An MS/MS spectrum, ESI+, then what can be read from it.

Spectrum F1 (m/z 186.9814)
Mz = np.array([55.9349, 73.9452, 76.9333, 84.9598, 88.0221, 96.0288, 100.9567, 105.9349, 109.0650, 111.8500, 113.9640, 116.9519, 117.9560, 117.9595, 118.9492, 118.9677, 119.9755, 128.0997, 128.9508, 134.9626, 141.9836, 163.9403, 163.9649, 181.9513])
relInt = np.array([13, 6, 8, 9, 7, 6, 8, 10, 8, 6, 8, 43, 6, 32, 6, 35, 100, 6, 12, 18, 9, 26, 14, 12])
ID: Likely inorganic or metal-containing ion. Estimated probability 0.80. Observed at 327 s.
